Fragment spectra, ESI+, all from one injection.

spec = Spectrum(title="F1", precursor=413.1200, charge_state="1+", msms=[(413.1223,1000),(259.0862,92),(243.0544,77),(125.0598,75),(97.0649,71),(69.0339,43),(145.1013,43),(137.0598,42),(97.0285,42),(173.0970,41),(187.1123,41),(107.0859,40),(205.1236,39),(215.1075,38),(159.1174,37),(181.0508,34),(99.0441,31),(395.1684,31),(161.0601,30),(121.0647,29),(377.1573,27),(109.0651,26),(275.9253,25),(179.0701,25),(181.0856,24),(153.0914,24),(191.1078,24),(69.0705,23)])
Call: Ranked ion formulas (unconfirmed): C17H21N2O10+, score 0.09. Small ions: 159.1174 C12H15+, 145.1013 C11H13+, 107.0859 C8H11+, 69.0705 C5H9+, 69.0339 C4H5O+. Observed at 2.5 min.

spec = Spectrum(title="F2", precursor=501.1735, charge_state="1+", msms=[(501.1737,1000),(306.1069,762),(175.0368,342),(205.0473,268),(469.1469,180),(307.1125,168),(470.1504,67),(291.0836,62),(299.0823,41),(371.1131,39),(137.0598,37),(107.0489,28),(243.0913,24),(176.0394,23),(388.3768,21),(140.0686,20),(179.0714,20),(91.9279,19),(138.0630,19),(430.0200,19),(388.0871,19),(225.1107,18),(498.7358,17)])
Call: Tentative composition C24H30NaO10+. Observed at 2.6 min.
Peak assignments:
137.0598 = C8H9O2+
175.0368 = C8H8NaO3+
205.0473 = C9H10NaO4+
291.0836 = C13H16NaO6+
306.1069 = C14H19NaO6+•
371.1131 = C20H19O7+
469.1469 = C23H26NaO9+ loss of CH4O
501.1737 = C24H30NaO10+ (precursor)

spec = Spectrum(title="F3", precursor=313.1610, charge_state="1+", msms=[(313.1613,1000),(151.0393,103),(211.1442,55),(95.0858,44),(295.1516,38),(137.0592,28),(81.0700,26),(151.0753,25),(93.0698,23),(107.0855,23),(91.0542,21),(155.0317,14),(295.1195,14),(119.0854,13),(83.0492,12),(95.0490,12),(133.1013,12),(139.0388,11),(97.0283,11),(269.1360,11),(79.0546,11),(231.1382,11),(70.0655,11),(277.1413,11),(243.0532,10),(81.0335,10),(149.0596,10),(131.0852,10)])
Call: Precursor loses H2O to 295.1516, 2 H2O to 277.1413. Small ions: 133.1013 C10H13+, 131.0852 C10H11+, 119.0854 C9H11+, 107.0855 C8H11+, 95.0858 C7H11+, 93.0698 C7H9+, 91.0542 C7H7+, 81.0700 C6H9+, 79.0546 C6H7+, 70.0655 C4H8N+. Often a marker: 91.0542 (benzyl or tropylium); isomers are possible. Observed at 2.6 min.

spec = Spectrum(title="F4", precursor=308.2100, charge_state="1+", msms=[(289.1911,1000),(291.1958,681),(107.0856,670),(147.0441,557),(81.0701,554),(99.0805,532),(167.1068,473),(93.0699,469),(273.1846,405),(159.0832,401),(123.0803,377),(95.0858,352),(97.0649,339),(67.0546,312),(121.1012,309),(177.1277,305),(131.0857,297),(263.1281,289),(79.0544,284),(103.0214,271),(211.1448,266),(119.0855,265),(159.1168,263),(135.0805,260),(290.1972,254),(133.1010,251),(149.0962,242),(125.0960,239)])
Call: Small ions: 159.1168 C12H15+, 133.1010 C10H13+, 131.0857 C10H11+, 121.1012 C9H13+, 119.0855 C9H11+, 107.0856 C8H11+, 95.0858 C7H11+, 93.0699 C7H9+, 81.0701 C6H9+, 79.0544 C6H7+, 67.0546 C5H7+. Observed at 2.6 min.

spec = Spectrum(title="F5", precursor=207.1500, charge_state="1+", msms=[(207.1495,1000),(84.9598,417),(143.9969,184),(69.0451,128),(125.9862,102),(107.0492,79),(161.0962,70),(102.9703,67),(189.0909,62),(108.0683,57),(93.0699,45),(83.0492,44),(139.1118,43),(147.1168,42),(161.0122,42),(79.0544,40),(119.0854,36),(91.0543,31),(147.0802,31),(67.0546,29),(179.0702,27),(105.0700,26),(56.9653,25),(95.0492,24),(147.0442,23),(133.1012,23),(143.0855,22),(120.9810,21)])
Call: Small ions: 147.1168 C11H15+, 133.1012 C10H13+, 119.0854 C9H11+, 105.0700 C8H9+, 93.0699 C7H9+, 91.0543 C7H7+, 79.0544 C6H7+, 69.0451 C3H5N2+, 67.0546 C5H7+. Observed at 2.7 min.

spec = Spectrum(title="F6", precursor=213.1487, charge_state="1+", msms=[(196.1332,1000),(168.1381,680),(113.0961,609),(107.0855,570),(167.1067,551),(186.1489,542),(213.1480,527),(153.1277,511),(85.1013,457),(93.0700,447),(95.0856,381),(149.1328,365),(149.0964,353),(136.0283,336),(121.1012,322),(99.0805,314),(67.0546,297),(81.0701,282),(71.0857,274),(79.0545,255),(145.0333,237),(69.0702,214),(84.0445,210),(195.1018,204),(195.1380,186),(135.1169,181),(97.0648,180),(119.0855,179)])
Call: Likely formula C12H20O3 ([M+H]+, ion C12H21O3+). Observed at 2.7 min.
Peak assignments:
67.0546 = C5H7+
69.0702 = C5H9+
71.0857 = C5H11+
79.0545 = C6H7+
81.0701 = C6H9+
85.1013 = C6H13+
93.0700 = C7H9+
95.0856 = C7H11+
97.0648 = C6H9O+
99.0805 = C6H11O+
107.0855 = C8H11+
113.0961 = C7H13O+
119.0855 = C9H11+ loss of C3H10O3
121.1012 = C9H13+ loss of C3H8O3
135.1169 = C10H15+ loss of C2H6O3
149.0964 = C10H13O+ loss of C2H8O2
149.1328 = C11H17+ loss of CH2O2 + H2O
153.1277 = C10H17O+ loss of C2H4O2
167.1067 = C10H15O2+ loss of C2H6O
195.1380 = C12H19O2+ loss of H2O
213.1480 = C12H21O3+ (precursor)

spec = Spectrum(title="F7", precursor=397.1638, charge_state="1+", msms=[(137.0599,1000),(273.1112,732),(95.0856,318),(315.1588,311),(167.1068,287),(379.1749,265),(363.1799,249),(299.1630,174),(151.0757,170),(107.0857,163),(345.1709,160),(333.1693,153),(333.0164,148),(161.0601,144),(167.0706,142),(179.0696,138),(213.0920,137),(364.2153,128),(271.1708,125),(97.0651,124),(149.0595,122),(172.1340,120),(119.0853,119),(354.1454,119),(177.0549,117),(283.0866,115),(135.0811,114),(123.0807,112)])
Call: Small ions: 172.1340 C9H18NO2+, 135.0811 C9H11O+, 119.0853 C9H11+, 107.0857 C8H11+, 95.0856 C7H11+. Observed at 2.7 min.

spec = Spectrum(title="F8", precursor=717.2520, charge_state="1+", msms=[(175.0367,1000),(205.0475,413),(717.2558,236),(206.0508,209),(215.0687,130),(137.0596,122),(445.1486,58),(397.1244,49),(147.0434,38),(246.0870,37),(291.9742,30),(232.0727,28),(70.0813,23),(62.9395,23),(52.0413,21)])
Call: Tentative composition C37H42NaO13+. Another ion of the same compound would help confirm this. Observed at 2.7 min.
Peak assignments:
137.0596 = C8H9O2+
175.0367 = C8H8NaO3+
205.0475 = C9H10NaO4+
215.0687 = C11H12NaO3+
397.1244 = C20H22NaO7+
717.2558 = C37H42NaO13+ (precursor)

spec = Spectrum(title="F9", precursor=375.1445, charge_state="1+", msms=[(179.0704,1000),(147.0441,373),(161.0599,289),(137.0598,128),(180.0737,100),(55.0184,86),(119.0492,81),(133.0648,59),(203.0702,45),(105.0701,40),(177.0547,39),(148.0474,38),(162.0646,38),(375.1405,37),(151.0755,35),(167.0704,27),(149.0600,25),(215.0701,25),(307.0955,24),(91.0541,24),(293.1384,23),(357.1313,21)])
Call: Likely formula C20H22O7 ([M+H]+, ion C20H23O7+). Observed at 2.7 min.
Peak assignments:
55.0184 = C3H3O+
119.0492 = C8H7O+
133.0648 = C9H9O+
137.0598 = C8H9O2+
147.0441 = C9H7O2+
161.0599 = C10H9O2+
179.0704 = C10H11O3+
203.0702 = C12H11O3+
375.1405 = C20H23O7+ (precursor)

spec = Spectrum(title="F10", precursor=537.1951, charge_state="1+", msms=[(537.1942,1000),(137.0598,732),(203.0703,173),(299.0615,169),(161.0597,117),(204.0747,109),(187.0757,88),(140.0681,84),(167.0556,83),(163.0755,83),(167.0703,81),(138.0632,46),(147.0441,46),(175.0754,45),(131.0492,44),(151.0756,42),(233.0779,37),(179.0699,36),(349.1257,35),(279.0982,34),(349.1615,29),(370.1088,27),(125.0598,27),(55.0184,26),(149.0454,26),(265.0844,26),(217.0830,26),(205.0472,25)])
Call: Tentative composition C26H33O12+. Observed at 2.8 min.
Peak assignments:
131.0492 = C9H7O+
137.0598 = C8H9O2+
147.0441 = C9H7O2+
151.0756 = C9H11O2+
161.0597 = C10H9O2+
163.0755 = C10H11O2+
167.0556 = C5H11O6+
167.0703 = C9H11O3+
175.0754 = C11H11O2+
179.0699 = C10H11O3+
187.0757 = C12H11O2+
203.0703 = C12H11O3+
299.0615 = C9H15O11+
537.1942 = C26H33O12+ (precursor)

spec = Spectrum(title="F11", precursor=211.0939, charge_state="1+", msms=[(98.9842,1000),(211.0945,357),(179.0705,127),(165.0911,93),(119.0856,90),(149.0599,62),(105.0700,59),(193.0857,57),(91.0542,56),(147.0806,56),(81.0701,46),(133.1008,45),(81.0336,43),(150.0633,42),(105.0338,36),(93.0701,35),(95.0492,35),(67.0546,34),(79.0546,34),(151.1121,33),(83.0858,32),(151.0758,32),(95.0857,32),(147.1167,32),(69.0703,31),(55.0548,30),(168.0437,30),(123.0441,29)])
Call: Likely formula C9H16O4 ([M+Na]+, ion C9H16NaO4+). Observed at 2.8 min.
Peak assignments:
81.0336 = C5H5O+
81.0701 = C6H9+
91.0542 = C7H7+
105.0700 = C8H9+
119.0856 = C9H11+ loss of H5NaO4
211.0945 = C9H16NaO4+ (precursor)

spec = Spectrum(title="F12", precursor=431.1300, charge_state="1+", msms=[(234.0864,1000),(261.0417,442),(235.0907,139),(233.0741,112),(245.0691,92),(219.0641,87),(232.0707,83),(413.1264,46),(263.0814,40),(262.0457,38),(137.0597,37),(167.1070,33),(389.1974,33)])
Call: Tentative composition C20H24NaO9+. This scan alone may not settle the call. Observed at 2.8 min.
Peak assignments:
234.0864 = C11H15NaO4+•

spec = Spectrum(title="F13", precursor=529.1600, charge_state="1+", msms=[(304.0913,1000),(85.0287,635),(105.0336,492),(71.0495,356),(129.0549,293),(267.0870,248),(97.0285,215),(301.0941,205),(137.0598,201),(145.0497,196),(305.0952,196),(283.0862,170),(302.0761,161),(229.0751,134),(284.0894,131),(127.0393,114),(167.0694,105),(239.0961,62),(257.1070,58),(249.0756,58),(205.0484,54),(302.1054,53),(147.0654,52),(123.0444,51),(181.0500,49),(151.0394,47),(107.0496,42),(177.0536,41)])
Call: Small ions: 85.0287 C4H5O2+, 71.0495 C4H7O+. Observed at 2.8 min.

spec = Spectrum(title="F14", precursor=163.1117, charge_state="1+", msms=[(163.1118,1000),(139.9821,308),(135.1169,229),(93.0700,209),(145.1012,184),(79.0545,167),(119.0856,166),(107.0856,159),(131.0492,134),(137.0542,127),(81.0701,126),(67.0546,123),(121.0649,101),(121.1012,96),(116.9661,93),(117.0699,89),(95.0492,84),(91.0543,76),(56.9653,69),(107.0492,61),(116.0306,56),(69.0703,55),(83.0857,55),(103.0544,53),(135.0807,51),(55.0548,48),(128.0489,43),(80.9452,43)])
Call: Composition C11H15O+; not identified further. Observed at 2.8 min.
Peak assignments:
55.0548 = C4H7+
67.0546 = C5H7+ loss of C6H8O
69.0703 = C5H9+ loss of C6H6O
79.0545 = C6H7+ loss of C5H8O
81.0701 = C6H9+ loss of C5H6O
83.0857 = C6H11+ loss of C5H4O
91.0543 = C7H7+ loss of C4H8O
93.0700 = C7H9+ loss of C4H6O
95.0492 = C6H7O+ loss of C5H8
103.0544 = C8H7+ loss of C3H8O
107.0492 = C7H7O+ loss of C4H8
107.0856 = C8H11+ loss of C3H4O
117.0699 = C9H9+ loss of C2H6O
119.0856 = C9H11+ loss of C2H4O
121.0649 = C8H9O+ loss of C3H6
121.1012 = C9H13+ loss of C2H2O
135.0807 = C9H11O+ loss of C2H4
135.1169 = C10H15+ loss of CO
145.1012 = C11H13+ loss of H2O
163.1118 = C11H15O+ (precursor)

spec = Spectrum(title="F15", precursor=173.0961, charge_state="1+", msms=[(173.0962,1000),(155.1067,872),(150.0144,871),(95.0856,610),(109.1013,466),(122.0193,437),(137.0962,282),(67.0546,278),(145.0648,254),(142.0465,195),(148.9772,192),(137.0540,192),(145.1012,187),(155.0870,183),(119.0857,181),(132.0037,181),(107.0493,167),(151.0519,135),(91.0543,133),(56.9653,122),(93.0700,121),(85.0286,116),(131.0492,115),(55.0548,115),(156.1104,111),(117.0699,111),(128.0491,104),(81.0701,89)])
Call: Tentative composition C12H13O+. Observed at 2.8 min.

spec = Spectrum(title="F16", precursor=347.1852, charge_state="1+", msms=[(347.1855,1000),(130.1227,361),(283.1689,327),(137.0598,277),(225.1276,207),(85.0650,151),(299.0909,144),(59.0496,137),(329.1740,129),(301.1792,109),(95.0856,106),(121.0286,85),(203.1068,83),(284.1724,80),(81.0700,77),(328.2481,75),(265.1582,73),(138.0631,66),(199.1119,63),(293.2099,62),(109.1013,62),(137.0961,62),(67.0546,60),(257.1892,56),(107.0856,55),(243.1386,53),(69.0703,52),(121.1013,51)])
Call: Composition C20H27O5+; not identified further. Observed at 2.9 min.
Peak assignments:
59.0496 = C3H7O+
67.0546 = C5H7+
69.0703 = C5H9+
81.0700 = C6H9+
85.0650 = C5H9O+
95.0856 = C7H11+
107.0856 = C8H11+
109.1013 = C8H13+
121.0286 = C7H5O2+
121.1013 = C9H13+
137.0598 = C8H9O2+
137.0961 = C9H13O+
199.1119 = C14H15O+
203.1068 = C13H15O2+
225.1276 = C16H17O+
243.1386 = C16H19O2+
257.1892 = C18H25O+ loss of C2H2O4
265.1582 = C19H21O+ loss of CH6O4
283.1689 = C19H23O2+ loss of CH2O2 + H2O
301.1792 = C19H25O3+ loss of CH2O2
329.1740 = C20H25O4+ loss of H2O
347.1855 = C20H27O5+ (precursor)

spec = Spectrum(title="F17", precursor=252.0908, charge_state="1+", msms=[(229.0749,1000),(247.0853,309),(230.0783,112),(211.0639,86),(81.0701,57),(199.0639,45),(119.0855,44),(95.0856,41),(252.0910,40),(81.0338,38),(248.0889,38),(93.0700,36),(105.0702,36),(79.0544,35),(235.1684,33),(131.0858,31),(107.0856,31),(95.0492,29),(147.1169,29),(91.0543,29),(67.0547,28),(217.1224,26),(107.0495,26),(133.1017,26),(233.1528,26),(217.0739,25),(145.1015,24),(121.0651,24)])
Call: Likely metal adduct ion. Observed at 2.9 min.

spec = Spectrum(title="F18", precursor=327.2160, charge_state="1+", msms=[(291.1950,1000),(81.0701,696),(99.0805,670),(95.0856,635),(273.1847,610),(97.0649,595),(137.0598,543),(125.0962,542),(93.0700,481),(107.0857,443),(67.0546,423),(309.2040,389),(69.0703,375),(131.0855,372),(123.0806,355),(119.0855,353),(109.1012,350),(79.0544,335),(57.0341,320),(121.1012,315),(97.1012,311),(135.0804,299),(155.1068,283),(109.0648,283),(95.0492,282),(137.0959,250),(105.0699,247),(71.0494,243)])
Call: Likely formula C18H30O5 ([M+H]+, ion C18H31O5+). Observed at 2.9 min.
Peak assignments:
57.0341 = C3H5O+
67.0546 = C5H7+
69.0703 = C5H9+
71.0494 = C4H7O+
79.0544 = C6H7+
81.0701 = C6H9+
93.0700 = C7H9+
95.0492 = C6H7O+
95.0856 = C7H11+
97.0649 = C6H9O+
97.1012 = C7H13+
99.0805 = C6H11O+
105.0699 = C8H9+
107.0857 = C8H11+
109.0648 = C7H9O+
109.1012 = C8H13+
119.0855 = C9H11+
121.1012 = C9H13+
123.0806 = C8H11O+
125.0962 = C8H13O+
131.0855 = C10H11+
135.0804 = C9H11O+
137.0598 = C8H9O2+
137.0959 = C9H13O+
155.1068 = C9H15O2+
273.1847 = C18H25O2+ loss of 3 H2O
291.1950 = C18H27O3+ loss of 2 H2O

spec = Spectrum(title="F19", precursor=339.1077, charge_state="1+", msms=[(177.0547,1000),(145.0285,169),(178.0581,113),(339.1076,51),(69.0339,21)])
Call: Tentative composition C16H19O8+. Class: Cinnamic acids and derivatives. Observed at 3.0 min.
Peak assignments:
145.0285 = C9H5O2+
177.0547 = C10H9O3+
339.1076 = C16H19O8+ (precursor)

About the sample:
Mass spectrometer: Q Exactive
Preparation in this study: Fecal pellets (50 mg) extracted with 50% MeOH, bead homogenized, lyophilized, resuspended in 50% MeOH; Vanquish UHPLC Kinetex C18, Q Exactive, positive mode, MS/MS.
Run type: medium control
Material: bedding
Dataset: ONR RatStudy
MassIVE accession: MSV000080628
